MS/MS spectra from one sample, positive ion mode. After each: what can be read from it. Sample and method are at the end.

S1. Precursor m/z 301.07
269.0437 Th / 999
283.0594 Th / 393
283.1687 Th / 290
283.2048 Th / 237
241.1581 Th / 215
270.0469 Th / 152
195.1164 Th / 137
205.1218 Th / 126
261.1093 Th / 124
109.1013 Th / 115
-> Unassigned. Eluted at 39.2 min.

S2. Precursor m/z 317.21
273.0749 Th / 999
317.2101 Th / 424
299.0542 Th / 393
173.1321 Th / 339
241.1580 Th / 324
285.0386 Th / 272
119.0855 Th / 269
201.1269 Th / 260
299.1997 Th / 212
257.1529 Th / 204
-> Fragments with one fitting formula: 173.1321 C13H17+, 119.0855 C9H11+. Eluted at 39.2 min.

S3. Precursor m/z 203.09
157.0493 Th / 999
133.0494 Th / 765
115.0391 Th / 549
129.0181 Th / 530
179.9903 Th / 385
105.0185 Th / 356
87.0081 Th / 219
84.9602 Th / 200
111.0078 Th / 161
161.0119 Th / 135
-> Fragments with one fitting formula: 157.0493 C7H9O4+, 133.0494 C5H9O4+, 129.0181 C5H5O4+, 115.0391 C5H7O3+, 105.0185 C3H5O4+. Eluted at 39.2 min.

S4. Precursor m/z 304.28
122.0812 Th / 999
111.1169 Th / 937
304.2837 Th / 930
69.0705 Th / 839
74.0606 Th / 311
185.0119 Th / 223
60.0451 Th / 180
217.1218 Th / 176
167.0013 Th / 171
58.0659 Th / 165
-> No annotation. Eluted at 39.2 min.

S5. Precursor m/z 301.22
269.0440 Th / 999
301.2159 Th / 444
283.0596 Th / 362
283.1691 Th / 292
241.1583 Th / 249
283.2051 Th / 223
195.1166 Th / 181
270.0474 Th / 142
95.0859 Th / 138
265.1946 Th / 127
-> No annotation. Eluted at 39.2 min.

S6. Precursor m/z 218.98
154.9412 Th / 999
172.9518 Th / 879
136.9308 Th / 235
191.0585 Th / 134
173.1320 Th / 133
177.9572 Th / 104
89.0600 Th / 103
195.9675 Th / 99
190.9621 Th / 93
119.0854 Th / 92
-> Unknown. Eluted at 39.2 min.

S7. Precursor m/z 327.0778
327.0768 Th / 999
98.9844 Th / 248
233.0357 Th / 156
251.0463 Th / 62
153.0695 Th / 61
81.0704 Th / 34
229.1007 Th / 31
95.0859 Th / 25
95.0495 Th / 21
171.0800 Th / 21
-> Fragments with one fitting formula: 95.0859 C7H11+, 95.0495 C6H7O+. Eluted at 39.2 min.

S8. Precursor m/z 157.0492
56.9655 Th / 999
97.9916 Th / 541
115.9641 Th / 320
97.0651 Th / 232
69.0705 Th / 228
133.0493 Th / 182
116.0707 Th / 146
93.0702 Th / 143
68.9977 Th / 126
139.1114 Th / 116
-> Fragments with one fitting formula: 97.0651 C6H9O+. Eluted at 39.2 min.

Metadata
Sample origin: Aspergillus wentii
Instrument: Q Exactive
Data set: FAC-MS A terreus
Repository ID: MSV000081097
